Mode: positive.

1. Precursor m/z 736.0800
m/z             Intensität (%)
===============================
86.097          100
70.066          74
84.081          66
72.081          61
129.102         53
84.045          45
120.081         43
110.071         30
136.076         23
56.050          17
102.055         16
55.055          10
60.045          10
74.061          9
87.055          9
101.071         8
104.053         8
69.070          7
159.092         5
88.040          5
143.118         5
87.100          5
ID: Small ions: 159.092 C10H11N2+, 136.076 C8H10NO+, 129.102 C6H13N2O+, 120.081 C8H10N+, 110.071 C5H8N3+, 102.055 C4H8NO2+, 101.071 C4H9N2O+, 88.040 C3H6NO2+, 87.055 C3H7N2O+, 86.097 C5H12N+, 84.081 C5H10N+, 84.045 C4H6NO+, 74.061 C3H8NO+, 72.081 C4H10N+, 70.066 C4H8N+, 69.070 C5H9+, 60.045 C2H6NO+, 56.050 C3H6N+, 55.055 C4H7+. Possible markers: 136.076 (tyrosine immonium), 120.081 (phenylalanine immonium), 110.071 (histidine immonium). RT = 4.6 min

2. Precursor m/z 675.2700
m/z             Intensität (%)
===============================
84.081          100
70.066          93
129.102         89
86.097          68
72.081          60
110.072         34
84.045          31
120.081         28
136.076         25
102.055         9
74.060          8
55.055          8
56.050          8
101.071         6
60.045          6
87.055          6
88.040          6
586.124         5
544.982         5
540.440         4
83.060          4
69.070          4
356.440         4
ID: Formula candidates: C40H39N2O8+ (87% of fragment height). Small ions: 136.076 C8H10NO+, 129.102 C6H13N2O+, 120.081 C8H10N+, 110.072 C5H8N3+, 102.055 C4H8NO2+, 101.071 C4H9N2O+, 88.040 C3H6NO2+, 87.055 C3H7N2O+, 86.097 C5H12N+, 84.081 C5H10N+, 84.045 C4H6NO+, 74.060 C3H8NO+, 72.081 C4H10N+, 70.066 C4H8N+, 60.045 C2H6NO+, 56.050 C3H6N+, 55.055 C4H7+. Possible markers: 136.076 (tyrosine immonium), 120.081 (phenylalanine immonium), 110.072 (histidine immonium). RT = 3.7 min

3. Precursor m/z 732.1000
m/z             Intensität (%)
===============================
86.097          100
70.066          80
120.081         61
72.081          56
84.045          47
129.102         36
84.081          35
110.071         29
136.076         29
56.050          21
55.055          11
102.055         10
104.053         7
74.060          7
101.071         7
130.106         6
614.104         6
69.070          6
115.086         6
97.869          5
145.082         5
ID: Small ions: 136.076 C8H10NO+, 120.081 C8H10N+, 115.086 C5H11N2O+, 110.071 C5H8N3+, 102.055 C4H8NO2+, 101.071 C4H9N2O+, 86.097 C5H12N+, 84.081 C5H10N+, 84.045 C4H6NO+, 74.060 C3H8NO+, 72.081 C4H10N+, 70.066 C4H8N+, 69.070 C5H9+, 56.050 C3H6N+, 55.055 C4H7+. Possible markers: 136.076 (tyrosine immonium), 120.081 (phenylalanine immonium), 110.071 (histidine immonium). RT = 5.4 min

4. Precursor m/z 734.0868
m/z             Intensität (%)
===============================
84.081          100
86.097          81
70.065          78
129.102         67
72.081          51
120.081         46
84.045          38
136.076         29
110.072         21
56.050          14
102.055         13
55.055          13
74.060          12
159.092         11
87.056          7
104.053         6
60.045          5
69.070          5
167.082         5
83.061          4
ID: Small ions: 159.092 C10H11N2+, 136.076 C8H10NO+, 129.102 C6H13N2O+, 120.081 C8H10N+, 110.072 C5H8N3+, 102.055 C4H8NO2+, 87.056 C3H7N2O+, 86.097 C5H12N+, 84.081 C5H10N+, 84.045 C4H6NO+, 74.060 C3H8NO+, 72.081 C4H10N+, 70.065 C4H8N+, 60.045 C2H6NO+, 56.050 C3H6N+, 55.055 C4H7+. Possible markers: 136.076 (tyrosine immonium), 120.081 (phenylalanine immonium), 110.072 (histidine immonium). RT = 4.0 min

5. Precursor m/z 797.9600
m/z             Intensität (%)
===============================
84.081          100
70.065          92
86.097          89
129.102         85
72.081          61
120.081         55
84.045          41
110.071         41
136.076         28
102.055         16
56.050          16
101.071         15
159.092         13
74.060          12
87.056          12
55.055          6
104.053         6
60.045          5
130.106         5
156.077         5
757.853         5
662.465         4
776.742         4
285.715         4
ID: Small ions: 159.092 C10H11N2+, 156.077 C6H10N3O2+, 136.076 C8H10NO+, 129.102 C6H13N2O+, 120.081 C8H10N+, 110.071 C5H8N3+, 102.055 C4H8NO2+, 101.071 C4H9N2O+, 87.056 C3H7N2O+, 86.097 C5H12N+, 84.081 C5H10N+, 84.045 C4H6NO+, 74.060 C3H8NO+, 72.081 C4H10N+, 70.065 C4H8N+, 60.045 C2H6NO+, 56.050 C3H6N+, 55.055 C4H7+. Possible markers: 136.076 (tyrosine immonium), 120.081 (phenylalanine immonium), 110.071 (histidine immonium). RT = 4.0 min

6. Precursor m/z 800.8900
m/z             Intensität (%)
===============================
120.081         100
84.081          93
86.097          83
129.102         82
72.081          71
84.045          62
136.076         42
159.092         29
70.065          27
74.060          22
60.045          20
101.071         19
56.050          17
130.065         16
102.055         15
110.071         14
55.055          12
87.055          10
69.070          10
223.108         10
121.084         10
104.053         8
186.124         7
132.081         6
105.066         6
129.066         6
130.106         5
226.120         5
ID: Small ions: 159.092 C10H11N2+, 136.076 C8H10NO+, 132.081 C9H10N+, 130.065 C9H8N+, 129.102 C6H13N2O+, 129.066 C5H9N2O2+, 120.081 C8H10N+, 110.071 C5H8N3+, 105.066 C3H9N2O2+, 102.055 C4H8NO2+, 101.071 C4H9N2O+, 87.055 C3H7N2O+, 86.097 C5H12N+, 84.081 C5H10N+, 84.045 C4H6NO+, 74.060 C3H8NO+, 72.081 C4H10N+, 70.065 C4H8N+, 69.070 C5H9+, 60.045 C2H6NO+, 56.050 C3H6N+, 55.055 C4H7+. Possible markers: 159.092 (tryptophan immonium), 136.076 (tyrosine immonium), 130.065 (indole methylene). RT = 4.1 min

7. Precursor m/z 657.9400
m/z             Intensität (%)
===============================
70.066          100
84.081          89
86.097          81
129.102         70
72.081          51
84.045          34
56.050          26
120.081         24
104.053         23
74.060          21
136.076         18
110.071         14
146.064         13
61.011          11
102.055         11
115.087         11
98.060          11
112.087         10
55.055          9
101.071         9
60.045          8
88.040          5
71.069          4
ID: Small ions: 136.076 C8H10NO+, 129.102 C6H13N2O+, 120.081 C8H10N+, 115.087 C5H11N2O+, 112.087 C5H10N3+, 110.071 C5H8N3+, 102.055 C4H8NO2+, 101.071 C4H9N2O+, 98.060 C5H8NO+, 88.040 C3H6NO2+, 86.097 C5H12N+, 84.081 C5H10N+, 84.045 C4H6NO+, 74.060 C3H8NO+, 72.081 C4H10N+, 70.066 C4H8N+, 60.045 C2H6NO+, 56.050 C3H6N+, 55.055 C4H7+. Possible markers: 136.076 (tyrosine immonium), 120.081 (phenylalanine immonium), 86.097 (leucine or isoleucine immonium). RT = 3.7 min

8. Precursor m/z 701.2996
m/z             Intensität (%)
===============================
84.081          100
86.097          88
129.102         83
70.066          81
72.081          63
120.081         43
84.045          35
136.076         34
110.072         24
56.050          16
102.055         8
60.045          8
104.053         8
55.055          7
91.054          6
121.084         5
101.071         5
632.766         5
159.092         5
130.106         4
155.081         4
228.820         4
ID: Small ions: 159.092 C10H11N2+, 136.076 C8H10NO+, 129.102 C6H13N2O+, 120.081 C8H10N+, 110.072 C5H8N3+, 102.055 C4H8NO2+, 101.071 C4H9N2O+, 91.054 C7H7+, 86.097 C5H12N+, 84.081 C5H10N+, 84.045 C4H6NO+, 72.081 C4H10N+, 70.066 C4H8N+, 60.045 C2H6NO+, 56.050 C3H6N+, 55.055 C4H7+. Possible markers: 136.076 (tyrosine immonium), 120.081 (phenylalanine immonium), 110.072 (histidine immonium). RT = 3.8 min

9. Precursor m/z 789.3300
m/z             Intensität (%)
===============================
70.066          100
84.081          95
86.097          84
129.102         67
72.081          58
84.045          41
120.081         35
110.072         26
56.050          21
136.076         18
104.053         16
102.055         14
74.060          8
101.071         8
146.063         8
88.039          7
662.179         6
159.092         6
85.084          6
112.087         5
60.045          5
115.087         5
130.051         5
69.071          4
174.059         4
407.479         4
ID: Small ions: 159.092 C10H11N2+, 136.076 C8H10NO+, 129.102 C6H13N2O+, 120.081 C8H10N+, 110.072 C5H8N3+, 102.055 C4H8NO2+, 101.071 C4H9N2O+, 88.039 C3H6NO2+, 86.097 C5H12N+, 84.081 C5H10N+, 84.045 C4H6NO+, 74.060 C3H8NO+, 72.081 C4H10N+, 70.066 C4H8N+, 56.050 C3H6N+. Possible markers: 136.076 (tyrosine immonium), 120.081 (phenylalanine immonium), 110.072 (histidine immonium). RT = 3.7 min

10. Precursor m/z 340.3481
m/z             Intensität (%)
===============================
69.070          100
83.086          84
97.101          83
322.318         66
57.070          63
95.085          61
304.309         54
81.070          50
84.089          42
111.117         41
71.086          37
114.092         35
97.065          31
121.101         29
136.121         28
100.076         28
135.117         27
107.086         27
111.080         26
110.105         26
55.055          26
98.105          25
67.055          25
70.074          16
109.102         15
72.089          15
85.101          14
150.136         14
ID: Small ions: 135.117 C10H15+, 121.101 C9H13+, 114.092 C6H12NO+, 111.117 C8H15+, 111.080 C7H11O+, 109.102 C8H13+, 107.086 C8H11+, 100.076 C5H10NO+, 97.101 C7H13+, 97.065 C6H9O+, 95.085 C7H11+, 85.101 C6H13+, 83.086 C6H11+, 81.070 C6H9+, 71.086 C5H11+, 69.070 C5H9+, 67.055 C5H7+, 57.070 C4H9+, 55.055 C4H7+. RT = 8.9 min

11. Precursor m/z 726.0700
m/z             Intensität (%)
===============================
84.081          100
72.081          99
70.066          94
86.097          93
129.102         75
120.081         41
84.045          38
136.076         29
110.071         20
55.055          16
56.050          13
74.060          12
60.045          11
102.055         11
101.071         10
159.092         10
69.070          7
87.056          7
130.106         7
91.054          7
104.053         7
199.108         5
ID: Small ions: 159.092 C10H11N2+, 136.076 C8H10NO+, 129.102 C6H13N2O+, 120.081 C8H10N+, 110.071 C5H8N3+, 102.055 C4H8NO2+, 101.071 C4H9N2O+, 91.054 C7H7+, 87.056 C3H7N2O+, 86.097 C5H12N+, 84.081 C5H10N+, 84.045 C4H6NO+, 74.060 C3H8NO+, 72.081 C4H10N+, 70.066 C4H8N+, 69.070 C5H9+, 60.045 C2H6NO+, 56.050 C3H6N+, 55.055 C4H7+. Possible markers: 136.076 (tyrosine immonium), 120.081 (phenylalanine immonium), 110.071 (histidine immonium). RT = 4.1 min

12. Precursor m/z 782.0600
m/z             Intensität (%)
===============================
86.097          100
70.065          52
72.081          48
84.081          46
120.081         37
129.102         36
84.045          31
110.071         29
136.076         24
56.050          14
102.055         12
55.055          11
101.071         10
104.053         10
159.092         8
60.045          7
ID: Small ions: 159.092 C10H11N2+, 136.076 C8H10NO+, 129.102 C6H13N2O+, 120.081 C8H10N+, 110.071 C5H8N3+, 102.055 C4H8NO2+, 101.071 C4H9N2O+, 86.097 C5H12N+, 84.081 C5H10N+, 84.045 C4H6NO+, 72.081 C4H10N+, 70.065 C4H8N+, 60.045 C2H6NO+, 56.050 C3H6N+, 55.055 C4H7+. Possible markers: 136.076 (tyrosine immonium), 120.081 (phenylalanine immonium), 110.071 (histidine immonium). RT = 5.4 min

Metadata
Organism: Mus musculus
MS platform: Q Exactive
Study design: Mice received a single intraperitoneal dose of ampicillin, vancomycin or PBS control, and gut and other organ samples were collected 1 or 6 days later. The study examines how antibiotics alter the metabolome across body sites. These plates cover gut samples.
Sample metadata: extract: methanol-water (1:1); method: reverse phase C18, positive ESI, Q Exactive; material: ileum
Study: ABX 3D Mouse Plates 1-16
MassIVE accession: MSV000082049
